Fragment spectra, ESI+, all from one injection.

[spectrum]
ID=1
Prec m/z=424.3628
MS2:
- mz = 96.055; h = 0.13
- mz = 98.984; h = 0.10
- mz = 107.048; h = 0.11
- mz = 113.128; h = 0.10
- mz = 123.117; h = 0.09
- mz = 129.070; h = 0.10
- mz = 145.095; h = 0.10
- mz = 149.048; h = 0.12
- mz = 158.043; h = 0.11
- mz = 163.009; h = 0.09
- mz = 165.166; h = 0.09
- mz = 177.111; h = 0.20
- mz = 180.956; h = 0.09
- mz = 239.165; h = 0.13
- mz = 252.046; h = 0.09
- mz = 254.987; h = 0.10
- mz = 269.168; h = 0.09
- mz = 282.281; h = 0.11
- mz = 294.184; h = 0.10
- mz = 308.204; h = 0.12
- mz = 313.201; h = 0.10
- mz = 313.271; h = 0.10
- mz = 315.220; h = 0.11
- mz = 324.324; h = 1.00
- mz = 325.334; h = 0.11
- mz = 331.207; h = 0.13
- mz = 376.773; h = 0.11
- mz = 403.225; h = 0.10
Small ions: 129.070 C10H9+, 123.117 C9H15+. Elutes at 7.2 min.

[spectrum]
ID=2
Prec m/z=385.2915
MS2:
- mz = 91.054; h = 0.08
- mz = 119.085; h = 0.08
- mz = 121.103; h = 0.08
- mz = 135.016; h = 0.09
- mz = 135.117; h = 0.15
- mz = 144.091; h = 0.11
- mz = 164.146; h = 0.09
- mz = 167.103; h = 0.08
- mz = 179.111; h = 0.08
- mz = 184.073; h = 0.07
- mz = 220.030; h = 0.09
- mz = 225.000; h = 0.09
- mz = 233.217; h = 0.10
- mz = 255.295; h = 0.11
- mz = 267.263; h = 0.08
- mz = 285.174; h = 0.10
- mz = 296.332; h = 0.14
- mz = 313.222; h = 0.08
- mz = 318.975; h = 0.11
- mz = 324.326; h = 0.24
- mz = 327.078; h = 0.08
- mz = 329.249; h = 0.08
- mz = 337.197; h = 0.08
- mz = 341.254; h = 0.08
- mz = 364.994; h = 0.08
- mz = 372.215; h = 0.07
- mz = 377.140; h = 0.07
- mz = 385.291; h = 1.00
Small ions: 135.117 C10H15+, 119.085 C9H11+, 91.054 C7H7+. Commonly read as 91.054 (benzyl or tropylium), though other structures fit. Elutes at 7.3 min.

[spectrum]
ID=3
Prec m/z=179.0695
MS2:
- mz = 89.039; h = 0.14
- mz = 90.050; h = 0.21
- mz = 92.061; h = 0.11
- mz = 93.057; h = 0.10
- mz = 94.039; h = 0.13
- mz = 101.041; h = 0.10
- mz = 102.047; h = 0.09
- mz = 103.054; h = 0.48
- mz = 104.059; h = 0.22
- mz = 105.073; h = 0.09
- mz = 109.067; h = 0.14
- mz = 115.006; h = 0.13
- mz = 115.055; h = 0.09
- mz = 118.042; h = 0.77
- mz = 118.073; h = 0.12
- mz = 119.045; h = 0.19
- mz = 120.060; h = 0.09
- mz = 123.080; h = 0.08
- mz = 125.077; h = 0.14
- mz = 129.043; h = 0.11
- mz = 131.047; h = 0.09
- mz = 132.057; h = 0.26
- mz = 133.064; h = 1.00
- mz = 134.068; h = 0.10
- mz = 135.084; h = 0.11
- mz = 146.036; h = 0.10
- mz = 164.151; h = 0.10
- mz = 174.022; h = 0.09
Likely formula C10H10O3 ([M+H]+, ion C10H11O3+). Elutes at 7.3 min.

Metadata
Sample origin: Homo sapiens
Acquired on: maXis
Treatment: uncultured sputum
Clinical group: cystic fibrosis
Material: cystic fibrosis sputum
Project: WinCF pH Experiment Dec 2015
